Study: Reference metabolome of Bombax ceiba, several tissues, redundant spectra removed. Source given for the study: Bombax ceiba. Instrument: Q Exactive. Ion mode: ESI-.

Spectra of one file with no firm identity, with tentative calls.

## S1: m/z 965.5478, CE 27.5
major: [293.2122 [C18H29O3-] 291.1967 [C18H27O3-] 397.1350 [C15H25O12-]]
minor: [71.0125 89.0232 415.1457 [C15H27O13-] 195.1385 [C12H19O2-] 101.0232 294.2154 113.0234]
-> Ion formula probably C51H81O17-. (p = 0.77)

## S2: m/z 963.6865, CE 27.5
major: [903.6651 [C48H87N8O8- (C2H4O2 lost)] 904.6683]
minor: [83.0490 225.1603 [C12H21N2O2-] 451.3290 81.0333]
-> Tentatively O=C1CCCCC(=O)NCCCCCCNC(=O)CCCCC(=O)NCCCCCCNC(=O)CCCCC(=O)NCCCCCCNC(=O)CCCCC(=O)NCCCCCCN1 (C48H88N8O8, [M+CH3COO]-). (p = 0.68).
Ranked candidates for C48H88N8O8 [M+CH3COO]-: 0.68 O=C1CCCCC(=O)NCCCCCCNC(=O)CCCCC(=O)NCCCCCCNC(=O)CCCCC(=O)NCCCCCCNC(=O)CCCCC(=O)NCCCCCCN1; 0.32 something else

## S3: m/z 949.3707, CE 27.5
major: [421.0773 [C19H17O11-] 287.0197 272.0325 [C14H8O6-•] 301.0352 [C15H9O7-] 420.0697 [C19H16O11-•] 271.0247 331.0458 [C16H11O8-] 949.3622 [C46H61O21- precursor] 259.0247 [C13H7O6-] 244.0373 [C13H8O5-•]]
-> Ion formula probably C46H61O21-. (p = 0.59)

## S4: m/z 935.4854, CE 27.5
major: [183.1383 227.1284 [C12H19O4-] 327.2177 [C18H31O5-] 165.1276]
minor: [309.2070 [C18H29O4-] 209.1178 [C12H17O3-] 707.3486 [C33H55O16-] 397.1347 [C15H25O12-] 171.1018 415.1445]
-> Ion formula probably C45H75O20-. (p = 0.51)

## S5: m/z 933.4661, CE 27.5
major: [933.4691 [C45H73O20- precursor] 309.2069 [C18H29O4-] 171.1017 225.1129 [C12H17O4-] 71.0125 397.1346 [C15H25O12-] 291.1967 [C18H27O3-] 327.2176 [C18H31O5-] 207.1021 [C12H15O3-] 101.0233]
-> Ion formula probably C45H73O20-. (p = 0.81)

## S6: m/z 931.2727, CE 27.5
major: [609.1460 [C27H29O16-] 300.0275 [C15H8O7-•] 85.0282 271.0248 321.1189 [C13H21O9-] 301.0346]
minor: [129.0184 205.0347 [C7H9O7-] 255.0297 610.1498]
-> Ion formula probably C40H51O25-. (p = 0.61)

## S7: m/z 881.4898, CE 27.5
major: [223.1335 [C13H19O3-] 277.2173 [C18H29O2-] 397.1352 [C15H25O12-] 71.0126 61.9870]
minor: [89.0232 101.0233 415.1458 [C15H27O13-] 621.2762 [C28H45O15-] 113.0233]
-> Ion formula probably C46H73O16-. (p = 0.63)

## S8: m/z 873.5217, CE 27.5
major: [327.2175 [C18H31O5-] 171.1018]
minor: [253.0926 [C9H17O8-] 85.0282 328.2210 211.1333 [C12H19O3-] 563.3071 [C27H47O12-] 229.1441 [C12H21O4-]]
-> Ion formula probably C45H77O16-. (p = 0.63)

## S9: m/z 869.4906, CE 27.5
major: [325.2018 [C18H29O5-] 307.1914 [C18H27O4-] 209.1177 [C12H17O3-] 197.1177 [C11H17O3-] 171.1019 211.1333 [C12H19O3-] 253.0922]
minor: [289.1809 [C18H25O3-] 109.0647 543.2814 [C27H43O11-]]
-> Ion C45H73O16-, likely [M-H]- of C45H74O16; structure open. (p = 0.85)

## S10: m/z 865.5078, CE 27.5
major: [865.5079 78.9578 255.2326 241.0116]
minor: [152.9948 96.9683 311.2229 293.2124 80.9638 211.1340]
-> Ion formula probably C43H78O15P-.

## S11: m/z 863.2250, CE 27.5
major: [283.0246 541.0986 [C26H21O13-] 85.0282]
minor: [403.0667 [C19H15O10-] 321.1188 [C13H21O9-] 129.0183 301.0354 [C15H9O7-] 205.0347 [C7H9O7-] 255.0299 542.1027]
-> Ion formula probably C39H43O22-. (p = 0.83)

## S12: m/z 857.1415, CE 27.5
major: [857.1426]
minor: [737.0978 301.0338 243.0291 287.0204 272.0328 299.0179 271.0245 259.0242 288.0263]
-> Ion C38H33O23-, likely [M-H]- of C38H34O23; structure open.

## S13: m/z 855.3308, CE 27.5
major: [837.3199 [C41H49N4O15- (H2O lost)] 855.3292 [C41H51N4O16- precursor] 633.2563 295.1089 [C17H15N2O3-] 281.0933 [C16H13N2O3-] 296.1161 [C17H16N2O3-•] 267.0768 838.3205 253.0974]
minor: [303.1350 [C16H19N2O4-]]
-> Ion formula probably C41H51N4O16-. (p = 0.56)

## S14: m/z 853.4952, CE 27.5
major: [309.2071 [C18H29O4-] 197.1177 [C11H17O3-] 307.1914 [C18H27O4-] 325.2019 [C18H29O5-] 209.1178 [C12H17O3-] 253.0925 [C9H17O8-] 171.1019 291.1967 [C18H27O3-] 289.1812 [C18H25O3-] 211.1336 [C12H19O3-]]
-> A weak lead: MGDG 36:6;O5, C45H74O15, [M-H]-. (p = 0.51)

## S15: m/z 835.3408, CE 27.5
major: [803.3141 [C41H47N4O13- (CH4O lost)] 771.2881 [C40H43N4O12- (C2H8O2 lost)] 666.2303 [C33H36N3O12-] 59.0125 134.0600 [C6H6N4-•] 804.3177]
minor: [835.3411 [C42H51N4O14- precursor] 71.0125 712.2708 772.2907]
-> Ion formula probably C42H51N4O14-. (p = 0.81)

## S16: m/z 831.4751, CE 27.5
major: [211.1334 [C12H19O3-] 61.9870 309.2070 [C18H29O4-]]
minor: [291.1965 [C18H27O3-] 253.0930 [C9H17O8-] 197.1176 [C11H17O3-] 447.2241 [C21H35O10-] 59.0125 183.1383 [C11H19O2-] 212.1370]
-> Ion formula probably C42H71O16-. (p = 0.77)

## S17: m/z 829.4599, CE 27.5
major: [211.1334 [C12H19O3-] 307.1916 [C18H27O4-] 289.1811 [C18H25O3-]]
minor: [59.0125 61.9870 253.0923 [C9H17O8-] 209.1180 [C12H17O3-] 171.1017 183.1379 212.1368]
-> Ion formula probably C42H69O16-. (p = 0.61)

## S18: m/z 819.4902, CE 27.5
major: [293.2122 [C18H29O3-] 289.1810 [C18H25O3-] 307.1915 [C18H27O4-] 291.1966 [C18H27O3-] 253.0926 [C9H17O8-]]
minor: [309.2071 [C18H29O4-] 245.1908 [C17H25O-] 209.1177 [C12H17O3-] 195.1383 294.2153]
-> Ion formula probably C45H71O13-. (p = 0.58)

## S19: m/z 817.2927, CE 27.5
major: [283.0247 817.2921 [C41H45N4O14- precursor]]
minor: [403.0672 [C19H15O10-] 655.2399 255.0298 284.0278 325.0358 [C17H9O7-] 227.0345 [C13H7O4-] 272.0320]
-> Ion C41H45N4O14-, likely [M-H]- of C41H46N4O14; structure open. Class: Flavonoids. (p = 0.70)

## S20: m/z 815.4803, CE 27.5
major: [211.1334 [C12H19O3-] 293.2123 [C18H29O3-] 61.9870]
minor: [253.0928 [C9H17O8-] 447.2232 [C21H35O10-] 59.0125 212.1371 294.2153 183.1384 [C11H19O2-] 195.1384 [C12H19O2-]]
-> Ion formula probably C42H71O15-. (p = 0.64)

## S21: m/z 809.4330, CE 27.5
major: [223.1336 [C13H19O3-] 289.1811 [C18H25O3-] 307.1917 [C18H27O4-] 59.0125]
minor: [209.1178 [C12H17O3-] 253.0929 [C9H17O8-] 195.1382 245.1912 [C17H25O-] 205.1228 [C13H17O2-] 71.0125]
-> Ion formula probably C42H65O15-. (p = 0.81)

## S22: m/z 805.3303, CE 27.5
major: [773.3039 [C40H45N4O12- (CH4O lost)] 805.3300 [C41H49N4O13- precursor] 59.0125 134.0601 [C6H6N4-•] 279.1139 [C17H15N2O2-] 774.3068]
minor: [122.0602 [C5H6N4-•] 71.0126 120.0808 682.2611 [C34H40N3O12-]]
-> [M-H]- of C41H50N4O13; a weak lead is C=CC1=C(C)C(Cc2[nH]c(C3c4[nH]c(Cc5[nH]c(C=O)c(C)c5CCOC5OC(CO)C(O)C(O)C5O)c(C)c4C(=O)C3C(=O)OC)c(CCC(=O)O)c2C)NC1=O or something close to it. Class: Tetrapyrroles and derivatives. (p = 0.62).
Ranked candidates for C41H50N4O13 [M-H]-: 0.62 C=CC1=C(C)C(Cc2[nH]c(C3c4[nH]c(Cc5[nH]c(C=O)c(C)c5CCOC5OC(CO)C(O)C(O)C5O)c(C)c4C(=O)C3C(=O)OC)c(CCC(=O)O)c2C)NC1=O; 0.38 something else

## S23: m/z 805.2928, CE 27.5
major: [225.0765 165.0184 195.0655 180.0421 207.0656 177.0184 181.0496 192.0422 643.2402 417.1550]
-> No confident match or formula.

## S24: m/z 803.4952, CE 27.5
major: [291.1967 [C18H27O3-] 293.2123 [C18H29O3-]]
minor: [253.0928 [C9H17O8-] 195.1384 [C12H19O2-] 292.2003 111.0804 294.2156 61.9871 527.2855 [C27H43O10-] 59.0125]
-> Ion formula probably C45H71O12-. (p = 0.68)

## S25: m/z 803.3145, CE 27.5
major: [771.2883 [C40H43N4O12- (CH4O lost)] 772.2914 134.0602 [C6H6N4-•]]
minor: [59.0125 803.3076 [C41H47N4O13- precursor] 285.1243 [C16H17N2O3-] 213.1026 71.0125 89.0231 239.1185 [C15H15N2O-]]
-> [M-H]- of C41H48N4O13; a weak lead is Ep-PxB-5, C=CC1=C(C)C(=Cc2[nH]c(C3c4[nH]c(Cc5[nH]c(C=O)c(C)c5CCOC5OC(CO)C(O)C(O)C5O)c(C)c4C(=O)C3C(=O)OC)c(CCC(=O)O)c2C)NC1=O or something close to it. Class: Tetrapyrroles and derivatives. (p = 0.52).
Ranked candidates for C41H48N4O13 [M-H]-: 0.52 Ep-PxB-5, C=CC1=C(C)C(=Cc2[nH]c(C3c4[nH]c(Cc5[nH]c(C=O)c(C)c5CCOC5OC(CO)C(O)C(O)C5O)c(C)c4C(=O)C3C(=O)OC)c(CCC(=O)O)c2C)NC1=O; 0.48 something else

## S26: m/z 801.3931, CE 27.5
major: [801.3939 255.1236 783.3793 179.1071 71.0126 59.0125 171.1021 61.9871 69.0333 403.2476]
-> Ion formula probably C39H61O17-.

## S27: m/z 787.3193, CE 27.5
major: [664.2512 [C34H38N3O11-] 787.3163 [C41H47N4O12- precursor] 61.9870 134.0602 [C6H6N4-•] 755.2944 [C40H43N4O11- (CH4O lost)]]
minor: [71.0125 96.9589 665.2557 122.0599 [C5H6N4-•] 305.0932 [C18H13N2O3-]]
-> Ion formula probably C41H47N4O12-. (p = 0.81)

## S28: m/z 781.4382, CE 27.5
major: [225.1127 [C12H17O4-] 277.2172 [C18H29O2-] 207.1020 [C12H15O3-] 461.2026 [C21H33O11-] 721.4166 [C39H61O12- (C2H4O2 lost)]]
minor: [181.1227 [C11H17O2-] 59.0126 243.1235 [C12H19O5-] 99.0075 163.1118]
-> Ion formula probably C41H65O14-. (p = 0.58)

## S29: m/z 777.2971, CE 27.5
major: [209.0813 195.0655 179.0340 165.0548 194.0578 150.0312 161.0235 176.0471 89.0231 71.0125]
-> Small ions: 150.0312 C6H4N3O2-.

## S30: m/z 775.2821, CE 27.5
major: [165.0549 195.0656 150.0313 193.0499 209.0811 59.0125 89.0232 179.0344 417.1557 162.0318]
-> Small ions: 150.0313 C6H4N3O2-.

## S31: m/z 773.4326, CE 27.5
major: [209.1178 [C12H17O3-] 327.2176 [C18H31O5-] 171.1019]
minor: [253.0926 [C9H17O8-] 227.1284 [C12H19O4-] 61.9870 211.1335 [C12H19O3-] 235.0820 [C9H15O7-] 229.1444 [C12H21O4-] 309.2069 [C18H29O4-]]
-> Ion formula probably C39H65O15-. (p = 0.59)

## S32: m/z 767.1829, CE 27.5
major: [283.0247 403.0669 [C19H15O10-]]
minor: [767.1827 [C37H35O18- precursor] 284.0280 255.0298 227.0342 325.0346]
-> Ion formula probably C37H35O18-. (p = 0.61)

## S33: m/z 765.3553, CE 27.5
major: [307.1914 [C18H27O4-] 289.1808 [C18H25O3-] 397.1352 [C15H25O12-] 415.1458 [C15H27O13-] 59.0125 71.0125 209.1177 [C12H17O3-] 101.0232 89.0232]
minor: [245.1903]
-> Ion formula probably C35H57O18-. (p = 0.63)

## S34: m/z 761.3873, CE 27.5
major: [725.4117 [C38H61O13- (HCl lost)] 169.1226 726.4150]
minor: [761.3847 [C38H62ClO13- precursor] 293.2126 [C18H29O3-] 151.1121 [C10H15O-] 213.1129 [C11H17O4-] 71.0125 195.1383 59.0125]
-> Ion formula probably C38H62ClO13-. (p = 0.57)
